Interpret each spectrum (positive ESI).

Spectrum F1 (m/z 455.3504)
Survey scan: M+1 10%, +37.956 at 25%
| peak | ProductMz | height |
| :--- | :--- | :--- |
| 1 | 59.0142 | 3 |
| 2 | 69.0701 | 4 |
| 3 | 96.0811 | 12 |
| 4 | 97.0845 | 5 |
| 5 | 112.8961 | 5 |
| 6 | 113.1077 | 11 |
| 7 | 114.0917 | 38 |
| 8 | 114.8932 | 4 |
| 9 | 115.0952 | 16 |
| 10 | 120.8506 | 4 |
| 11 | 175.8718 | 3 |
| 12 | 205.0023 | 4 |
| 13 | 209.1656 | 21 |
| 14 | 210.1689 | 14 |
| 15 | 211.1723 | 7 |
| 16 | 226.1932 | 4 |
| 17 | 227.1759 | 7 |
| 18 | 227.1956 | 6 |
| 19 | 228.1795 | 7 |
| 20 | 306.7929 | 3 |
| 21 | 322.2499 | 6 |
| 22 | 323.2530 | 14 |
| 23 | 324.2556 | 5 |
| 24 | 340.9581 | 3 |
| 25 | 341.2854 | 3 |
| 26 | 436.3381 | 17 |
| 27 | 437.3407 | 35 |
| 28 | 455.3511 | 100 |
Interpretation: Precursor loses H2O to 437.3407. Formula candidates: C25H47N2O5+ 0.13. Elutes at 1.5 min. Energy setting: 35.

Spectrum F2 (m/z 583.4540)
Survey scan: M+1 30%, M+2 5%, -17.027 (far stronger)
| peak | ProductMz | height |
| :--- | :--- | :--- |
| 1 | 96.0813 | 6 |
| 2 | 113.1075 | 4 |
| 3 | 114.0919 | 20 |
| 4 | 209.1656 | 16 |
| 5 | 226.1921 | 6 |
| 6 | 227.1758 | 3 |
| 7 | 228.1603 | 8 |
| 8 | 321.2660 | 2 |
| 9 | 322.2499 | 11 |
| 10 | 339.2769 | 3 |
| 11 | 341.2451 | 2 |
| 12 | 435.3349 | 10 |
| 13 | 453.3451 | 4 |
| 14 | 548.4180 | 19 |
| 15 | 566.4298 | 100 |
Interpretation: Precursor loses NH3 to 566.4298, H2O + NH3 to 548.4180. Fragment formulas: 566.4298 C30H56N5O5+, 548.4180 C30H54N5O4+, 114.0919 C6H12NO+. Ion C30H59N6O5+, likely [M+NH4]+ of C30H55N5O5; structure open. Elutes at 1.5 min. Energy setting: 35.
Structure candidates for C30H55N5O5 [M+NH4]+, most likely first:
  O=C1CCCCCNC(=O)CCCCCNC(=O)CCCCCNC(=O)CCCCCNC(=O)CCCCCN1, p=0.41
  not listed, p=0.59

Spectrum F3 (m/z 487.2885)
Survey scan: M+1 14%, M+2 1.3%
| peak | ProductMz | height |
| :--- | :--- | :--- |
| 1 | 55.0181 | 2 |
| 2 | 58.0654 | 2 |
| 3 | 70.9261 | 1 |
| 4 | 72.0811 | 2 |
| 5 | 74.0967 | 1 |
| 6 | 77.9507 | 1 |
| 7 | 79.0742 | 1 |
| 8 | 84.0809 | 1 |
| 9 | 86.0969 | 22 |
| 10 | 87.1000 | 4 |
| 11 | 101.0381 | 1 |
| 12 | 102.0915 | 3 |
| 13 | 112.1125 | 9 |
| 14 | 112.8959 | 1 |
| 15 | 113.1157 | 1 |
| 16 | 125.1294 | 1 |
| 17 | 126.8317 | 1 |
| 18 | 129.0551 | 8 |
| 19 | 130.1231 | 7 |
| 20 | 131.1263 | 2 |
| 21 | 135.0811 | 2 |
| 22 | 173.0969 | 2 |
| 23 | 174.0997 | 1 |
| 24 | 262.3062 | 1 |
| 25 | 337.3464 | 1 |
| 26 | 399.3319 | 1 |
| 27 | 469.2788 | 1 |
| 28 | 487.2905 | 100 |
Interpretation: Ion C28H40NO6+, likely [M+H]+ of C28H39NO6; structure open. What was isolated is the M+1 isotope of that ion. Elutes at 2.2 min. Energy setting: 35.

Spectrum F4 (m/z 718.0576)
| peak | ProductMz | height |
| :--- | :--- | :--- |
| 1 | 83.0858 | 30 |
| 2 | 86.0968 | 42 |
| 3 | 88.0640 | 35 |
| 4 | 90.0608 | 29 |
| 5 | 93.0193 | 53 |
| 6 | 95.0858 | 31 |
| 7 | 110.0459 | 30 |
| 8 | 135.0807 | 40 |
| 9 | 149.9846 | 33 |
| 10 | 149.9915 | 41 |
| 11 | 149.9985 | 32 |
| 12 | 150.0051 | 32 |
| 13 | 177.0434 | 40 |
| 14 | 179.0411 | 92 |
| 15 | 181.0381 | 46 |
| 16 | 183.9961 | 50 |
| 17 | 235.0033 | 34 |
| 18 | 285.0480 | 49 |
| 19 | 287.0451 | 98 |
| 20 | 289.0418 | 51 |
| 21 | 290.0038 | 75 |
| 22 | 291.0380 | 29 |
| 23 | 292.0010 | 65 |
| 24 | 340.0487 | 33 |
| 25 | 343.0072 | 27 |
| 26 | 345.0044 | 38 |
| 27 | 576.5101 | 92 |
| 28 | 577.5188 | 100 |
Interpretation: Unassigned. The spectrum may be mixed. Elutes at 2.2 min. Energy setting: 35.

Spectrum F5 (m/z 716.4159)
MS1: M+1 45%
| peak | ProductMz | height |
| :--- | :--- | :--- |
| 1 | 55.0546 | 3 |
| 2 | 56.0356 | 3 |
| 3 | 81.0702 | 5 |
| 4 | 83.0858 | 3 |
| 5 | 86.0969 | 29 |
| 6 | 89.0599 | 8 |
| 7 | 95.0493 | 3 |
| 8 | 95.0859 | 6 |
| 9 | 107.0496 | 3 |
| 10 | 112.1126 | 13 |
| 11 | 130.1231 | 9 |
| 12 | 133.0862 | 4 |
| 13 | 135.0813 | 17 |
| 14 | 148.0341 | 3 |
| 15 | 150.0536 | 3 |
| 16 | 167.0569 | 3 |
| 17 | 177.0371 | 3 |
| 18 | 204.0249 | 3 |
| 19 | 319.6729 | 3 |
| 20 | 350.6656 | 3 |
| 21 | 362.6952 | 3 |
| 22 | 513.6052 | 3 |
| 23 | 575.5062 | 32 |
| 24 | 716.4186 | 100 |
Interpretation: Unknown. Elutes at 2.2 min. Energy setting: 35.

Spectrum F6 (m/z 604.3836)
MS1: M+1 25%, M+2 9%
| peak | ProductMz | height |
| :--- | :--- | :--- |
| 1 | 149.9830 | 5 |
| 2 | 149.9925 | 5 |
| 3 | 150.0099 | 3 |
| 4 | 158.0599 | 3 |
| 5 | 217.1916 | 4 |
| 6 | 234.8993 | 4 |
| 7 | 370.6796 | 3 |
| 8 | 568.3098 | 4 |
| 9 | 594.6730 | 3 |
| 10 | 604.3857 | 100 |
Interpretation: Ion formula probably C30H55KN5O5+. This ion alone may not settle the call. Elutes at 2.3 min. Energy setting: 35.

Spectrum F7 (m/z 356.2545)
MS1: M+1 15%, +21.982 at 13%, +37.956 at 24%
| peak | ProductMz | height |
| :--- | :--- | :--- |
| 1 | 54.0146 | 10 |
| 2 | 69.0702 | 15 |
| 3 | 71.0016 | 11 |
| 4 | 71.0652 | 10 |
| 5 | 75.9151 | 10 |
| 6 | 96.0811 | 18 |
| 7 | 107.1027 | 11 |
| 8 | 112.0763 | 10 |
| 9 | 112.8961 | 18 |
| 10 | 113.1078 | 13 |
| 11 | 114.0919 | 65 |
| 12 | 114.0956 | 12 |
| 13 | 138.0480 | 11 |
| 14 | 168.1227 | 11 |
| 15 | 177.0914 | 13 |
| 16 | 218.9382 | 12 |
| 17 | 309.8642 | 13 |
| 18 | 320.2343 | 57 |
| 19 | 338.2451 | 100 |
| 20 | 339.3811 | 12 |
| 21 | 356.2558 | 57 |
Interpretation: Precursor loses H2O to 338.2451, 2 H2O to 320.2343. Fragment formulas: 338.2451 C18H32N3O3+, 320.2343 C18H30N3O2+, 114.0919 C6H12NO+. Ion formula probably C18H34N3O4+. Elutes at 2.3 min. Energy setting: 35.

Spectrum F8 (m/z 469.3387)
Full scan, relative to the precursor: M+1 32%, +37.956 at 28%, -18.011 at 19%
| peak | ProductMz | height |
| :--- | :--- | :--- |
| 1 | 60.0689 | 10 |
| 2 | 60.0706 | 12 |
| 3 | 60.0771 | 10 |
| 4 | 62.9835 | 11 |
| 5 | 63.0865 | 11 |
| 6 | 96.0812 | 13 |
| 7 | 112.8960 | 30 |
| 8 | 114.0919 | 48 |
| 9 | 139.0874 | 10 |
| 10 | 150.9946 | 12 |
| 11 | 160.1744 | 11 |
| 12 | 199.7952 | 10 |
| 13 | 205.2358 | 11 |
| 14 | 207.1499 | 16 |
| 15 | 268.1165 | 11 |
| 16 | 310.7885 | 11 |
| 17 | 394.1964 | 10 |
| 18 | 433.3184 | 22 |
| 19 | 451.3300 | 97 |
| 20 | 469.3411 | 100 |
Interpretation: Precursor loses H2O to 451.3300, 2 H2O to 433.3184. Assigned ions: 451.3300 C24H43N4O4+, 433.3184 C24H41N4O3+, 207.1499 C12H19N2O+, 114.0919 C6H12NO+. Ion formula probably C24H45N4O5+. Elutes at 2.3 min. Energy setting: 35.

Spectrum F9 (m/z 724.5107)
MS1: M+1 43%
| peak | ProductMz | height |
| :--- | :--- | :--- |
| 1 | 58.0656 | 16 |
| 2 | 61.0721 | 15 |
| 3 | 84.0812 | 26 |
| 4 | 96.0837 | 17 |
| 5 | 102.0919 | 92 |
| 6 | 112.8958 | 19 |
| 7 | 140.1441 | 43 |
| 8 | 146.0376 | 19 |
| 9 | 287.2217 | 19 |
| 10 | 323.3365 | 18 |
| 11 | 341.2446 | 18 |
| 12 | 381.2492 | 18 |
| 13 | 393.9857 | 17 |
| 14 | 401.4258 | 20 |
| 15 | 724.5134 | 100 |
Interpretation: No confident match or formula. Elutes at 2.3 min. Energy setting: 35.

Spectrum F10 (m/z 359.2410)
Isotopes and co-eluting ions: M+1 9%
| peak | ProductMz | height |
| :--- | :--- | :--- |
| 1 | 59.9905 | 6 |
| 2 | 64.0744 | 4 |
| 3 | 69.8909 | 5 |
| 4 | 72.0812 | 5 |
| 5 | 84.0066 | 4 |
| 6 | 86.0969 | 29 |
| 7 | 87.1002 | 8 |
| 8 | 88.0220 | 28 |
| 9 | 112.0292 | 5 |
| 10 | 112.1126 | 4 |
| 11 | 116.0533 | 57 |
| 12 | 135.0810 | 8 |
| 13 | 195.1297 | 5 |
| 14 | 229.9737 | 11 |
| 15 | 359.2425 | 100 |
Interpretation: The ion is C22H32NO3+. What was isolated is the M+1 isotope of that ion. Elutes at 2.4 min. Energy setting: 35.

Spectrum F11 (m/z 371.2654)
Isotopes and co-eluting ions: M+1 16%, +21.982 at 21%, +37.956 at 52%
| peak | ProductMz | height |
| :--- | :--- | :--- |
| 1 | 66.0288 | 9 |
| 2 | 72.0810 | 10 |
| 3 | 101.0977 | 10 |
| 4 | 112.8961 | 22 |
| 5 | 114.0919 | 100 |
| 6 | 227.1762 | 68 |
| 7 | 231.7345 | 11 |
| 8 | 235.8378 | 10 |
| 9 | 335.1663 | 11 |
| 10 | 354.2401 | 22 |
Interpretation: Precursor loses NH3 to 354.2401. Fragment formulas: 354.2401 C18H32N3O4+, 227.1762 C12H23N2O2+, 114.0919 C6H12NO+. Ion C18H35N4O4+, likely [M+H]+ of C18H34N4O4; structure open. Elutes at 2.5 min. Energy setting: 35.

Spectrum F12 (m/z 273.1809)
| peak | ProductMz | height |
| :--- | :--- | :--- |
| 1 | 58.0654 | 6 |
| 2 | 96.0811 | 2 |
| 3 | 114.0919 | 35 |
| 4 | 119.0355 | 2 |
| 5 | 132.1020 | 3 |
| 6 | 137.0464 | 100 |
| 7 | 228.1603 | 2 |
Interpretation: The ion is C13H25N2O4+. This scan alone may not settle the call. The spectrum may be mixed. Elutes at 2.7 min. Energy setting: 35.

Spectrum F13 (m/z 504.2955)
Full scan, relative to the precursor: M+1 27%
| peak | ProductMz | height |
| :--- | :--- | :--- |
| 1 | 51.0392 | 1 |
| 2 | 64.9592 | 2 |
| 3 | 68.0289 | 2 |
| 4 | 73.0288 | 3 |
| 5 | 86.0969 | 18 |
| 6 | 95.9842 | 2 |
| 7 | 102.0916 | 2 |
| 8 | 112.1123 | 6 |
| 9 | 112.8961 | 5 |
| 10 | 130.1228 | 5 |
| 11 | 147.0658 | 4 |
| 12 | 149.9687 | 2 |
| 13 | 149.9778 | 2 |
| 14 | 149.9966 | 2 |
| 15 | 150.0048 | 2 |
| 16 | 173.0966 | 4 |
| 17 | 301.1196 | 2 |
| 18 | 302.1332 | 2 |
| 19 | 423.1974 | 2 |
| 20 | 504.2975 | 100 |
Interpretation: Unknown. Elutes at 2.7 min. Energy setting: 35.

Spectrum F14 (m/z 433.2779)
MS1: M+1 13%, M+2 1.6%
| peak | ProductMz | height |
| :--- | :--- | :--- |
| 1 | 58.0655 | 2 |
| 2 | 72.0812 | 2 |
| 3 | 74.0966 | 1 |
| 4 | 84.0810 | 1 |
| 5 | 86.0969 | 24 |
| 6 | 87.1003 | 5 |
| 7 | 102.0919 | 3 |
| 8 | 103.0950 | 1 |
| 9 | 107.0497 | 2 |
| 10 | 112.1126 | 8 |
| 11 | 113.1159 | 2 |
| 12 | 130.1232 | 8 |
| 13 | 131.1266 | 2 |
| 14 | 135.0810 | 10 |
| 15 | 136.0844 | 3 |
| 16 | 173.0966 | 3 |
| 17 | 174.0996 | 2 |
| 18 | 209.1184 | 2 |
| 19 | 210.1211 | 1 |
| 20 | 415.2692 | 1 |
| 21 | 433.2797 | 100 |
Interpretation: Ion C25H38NO5+, likely [M+H]+ of C25H37NO5; structure open. What was isolated is the M+1 isotope of that ion. Elutes at 3.0 min. Energy setting: 35.

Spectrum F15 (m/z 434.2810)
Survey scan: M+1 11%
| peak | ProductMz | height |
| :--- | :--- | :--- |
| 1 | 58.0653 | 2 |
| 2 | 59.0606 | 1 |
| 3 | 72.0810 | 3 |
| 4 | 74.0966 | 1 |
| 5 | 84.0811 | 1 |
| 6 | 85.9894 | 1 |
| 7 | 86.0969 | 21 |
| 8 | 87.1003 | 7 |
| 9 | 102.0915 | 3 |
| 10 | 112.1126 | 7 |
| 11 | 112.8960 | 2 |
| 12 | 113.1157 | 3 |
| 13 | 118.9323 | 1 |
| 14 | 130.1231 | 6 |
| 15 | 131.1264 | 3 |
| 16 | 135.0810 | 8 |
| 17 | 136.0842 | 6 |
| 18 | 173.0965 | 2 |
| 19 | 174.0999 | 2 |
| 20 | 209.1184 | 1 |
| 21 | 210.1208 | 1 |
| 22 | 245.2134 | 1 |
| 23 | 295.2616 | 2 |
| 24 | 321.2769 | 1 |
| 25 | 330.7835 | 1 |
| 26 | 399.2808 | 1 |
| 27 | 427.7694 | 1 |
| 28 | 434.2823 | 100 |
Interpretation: Ion formula probably C25H38NO5+. What was isolated is the M+2 isotope of that ion. Elutes at 3.0 min. Energy setting: 35.

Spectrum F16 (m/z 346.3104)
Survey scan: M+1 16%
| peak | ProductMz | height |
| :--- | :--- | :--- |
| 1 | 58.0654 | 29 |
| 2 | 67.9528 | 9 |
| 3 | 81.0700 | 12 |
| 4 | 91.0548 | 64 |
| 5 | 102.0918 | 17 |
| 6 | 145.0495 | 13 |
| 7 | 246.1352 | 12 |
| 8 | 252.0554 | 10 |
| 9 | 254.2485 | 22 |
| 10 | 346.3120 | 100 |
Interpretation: Main product ions: 254.2485 C16H32NO+, 91.0548 C7H7+, 58.0654 C3H8N+. Tentatively CC(=O)CCCCCCCCCCCC[N+](C)(C)Cc1ccccc1 or a related isomer (C23H40NO, [M]+). Likely class: Benzene and substituted derivatives. Elutes at 3.0 min. Energy setting: 35.
Structure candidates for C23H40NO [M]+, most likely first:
  CC(=O)CCCCCCCCCCCC[N+](C)(C)Cc1ccccc1, p=0.58
  not listed, p=0.42

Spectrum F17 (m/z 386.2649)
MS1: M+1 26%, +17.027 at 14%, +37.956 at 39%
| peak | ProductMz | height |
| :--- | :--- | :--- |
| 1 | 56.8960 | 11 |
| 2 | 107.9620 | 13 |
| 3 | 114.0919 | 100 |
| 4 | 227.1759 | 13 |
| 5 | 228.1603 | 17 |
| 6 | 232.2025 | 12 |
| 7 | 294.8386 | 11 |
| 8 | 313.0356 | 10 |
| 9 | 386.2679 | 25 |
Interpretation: Main product ions: 228.1603 C12H22NO3+, 227.1759 C12H23N2O2+, 114.0919 C6H12NO+. Ion formula probably C19H36N3O5+. Elutes at 3.0 min. Energy setting: 35.

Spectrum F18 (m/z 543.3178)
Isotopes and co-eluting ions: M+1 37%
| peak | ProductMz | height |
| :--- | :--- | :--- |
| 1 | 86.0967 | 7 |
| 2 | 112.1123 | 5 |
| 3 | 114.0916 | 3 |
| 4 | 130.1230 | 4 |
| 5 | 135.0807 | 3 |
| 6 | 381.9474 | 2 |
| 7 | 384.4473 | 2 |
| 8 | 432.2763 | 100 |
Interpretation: Formula candidates: C29H43N4O6+ 0.30. Elutes at 3.0 min. Energy setting: 35.

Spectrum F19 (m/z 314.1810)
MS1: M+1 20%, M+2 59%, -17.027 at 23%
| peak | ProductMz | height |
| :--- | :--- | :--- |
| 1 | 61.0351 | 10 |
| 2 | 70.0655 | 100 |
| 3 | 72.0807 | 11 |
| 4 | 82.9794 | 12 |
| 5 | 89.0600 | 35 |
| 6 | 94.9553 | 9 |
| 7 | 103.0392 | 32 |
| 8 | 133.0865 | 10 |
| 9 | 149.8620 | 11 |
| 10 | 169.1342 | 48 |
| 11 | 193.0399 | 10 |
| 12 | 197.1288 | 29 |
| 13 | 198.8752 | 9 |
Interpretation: Not annotated. Elutes at 3.0 min. Energy setting: 35.

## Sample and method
Species: Vibrio cholerae
MS platform: Thermo Fusion Orbitrap
Strain: N16961 background
Material: bacterial cells
Method: hilic pos
This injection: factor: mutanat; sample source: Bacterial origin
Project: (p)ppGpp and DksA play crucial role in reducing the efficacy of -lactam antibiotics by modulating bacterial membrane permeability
